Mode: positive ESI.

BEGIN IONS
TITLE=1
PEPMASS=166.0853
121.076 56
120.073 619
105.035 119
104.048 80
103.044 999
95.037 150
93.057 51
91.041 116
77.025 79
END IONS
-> Ion formula probably C9H12NO2+. This scan alone may not settle the call. Much of the strong signal is not assigned to this ion. Eluted at 37 s.

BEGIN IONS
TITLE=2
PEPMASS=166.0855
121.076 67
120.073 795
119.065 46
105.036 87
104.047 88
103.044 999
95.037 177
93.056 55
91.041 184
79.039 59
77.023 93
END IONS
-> Ion formula probably C9H12NO2+. This scan alone may not settle the call. Much of the strong signal is not assigned to this ion. Eluted at 39 s.

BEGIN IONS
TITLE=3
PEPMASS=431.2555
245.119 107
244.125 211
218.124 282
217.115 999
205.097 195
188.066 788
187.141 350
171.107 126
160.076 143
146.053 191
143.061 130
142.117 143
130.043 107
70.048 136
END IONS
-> Ion formula probably C24H35N2O5+. This scan alone may not settle the call. Much of the strong signal is not assigned to this ion. Eluted at 102 s.

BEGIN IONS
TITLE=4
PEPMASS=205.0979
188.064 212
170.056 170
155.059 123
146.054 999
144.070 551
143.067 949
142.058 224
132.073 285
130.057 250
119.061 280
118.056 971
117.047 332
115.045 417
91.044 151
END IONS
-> Ion formula probably C11H13N2O2+. Much of the strong signal is not assigned to this ion. Eluted at 104 s.

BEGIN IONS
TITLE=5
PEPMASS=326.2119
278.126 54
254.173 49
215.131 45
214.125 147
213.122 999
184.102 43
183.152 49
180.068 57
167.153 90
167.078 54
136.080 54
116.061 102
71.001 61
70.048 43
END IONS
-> Ion formula probably C16H28N3O4+. This scan alone may not settle the call. Eluted at 104 s.
Peak formulas, by exact mass: 254.173 C14H24NO3+; 213.122 C10H17N2O3+; 167.153 C10H19N2+
Ranked candidates for C16H27N3O4 [M+H]+: 0.27 Ile-Pro-Pro, CCC(C)C(N)C(=O)N1CCCC1C(=O)N1CCCC1C(=O)O; 0.25 Leu-Pro-Pro, CC(C)CC(N)C(=O)N1CCCC1C(=O)N1CCCC1C(=O)O; 0.48 none of these

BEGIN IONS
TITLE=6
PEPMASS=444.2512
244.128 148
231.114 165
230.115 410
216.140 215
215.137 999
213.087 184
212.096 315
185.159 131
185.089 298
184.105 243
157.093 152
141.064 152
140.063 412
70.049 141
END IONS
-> C19H34N5O7+; most likely C19H33N5O7 as [M+H]+. No structure assigned. This scan alone may not settle the call. Eluted at 104 s.
Peak formulas, by exact mass: 231.114 C13H15N2O2+; 230.115 C9H16N3O4+; 213.087 C9H13N2O4+

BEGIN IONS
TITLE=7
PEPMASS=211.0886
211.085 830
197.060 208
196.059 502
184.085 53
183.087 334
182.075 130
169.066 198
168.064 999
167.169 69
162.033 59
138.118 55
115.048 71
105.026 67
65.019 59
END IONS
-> Ion formula probably C13H11N2O+. This scan alone may not settle the call. Much of the strong signal is not assigned to this ion. Eluted at 105 s.

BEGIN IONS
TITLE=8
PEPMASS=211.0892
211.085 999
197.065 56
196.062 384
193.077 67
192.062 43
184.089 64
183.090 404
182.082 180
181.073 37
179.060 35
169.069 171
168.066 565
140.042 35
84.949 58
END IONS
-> Ion formula probably C13H11N2O+. This scan alone may not settle the call. Eluted at 106 s.
Peak formulas, by exact mass: 211.085 C13H11N2O+ (precursor); 193.077 C13H9N2+; 183.090 C12H11N2+; 179.060 C12H7N2+
Ranked candidates for C13H10N2O [M+H]+: 0.17 Pyocyanin, C[n+]1c2ccccc2nc2c([O-])cccc21; 0.83 none of these

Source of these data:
Organism: Pseudomonas aeruginosa
Mass spectrometer: microTOF LC
Strain: PA14
Extract: ethyl acetate/methanol
Genotype: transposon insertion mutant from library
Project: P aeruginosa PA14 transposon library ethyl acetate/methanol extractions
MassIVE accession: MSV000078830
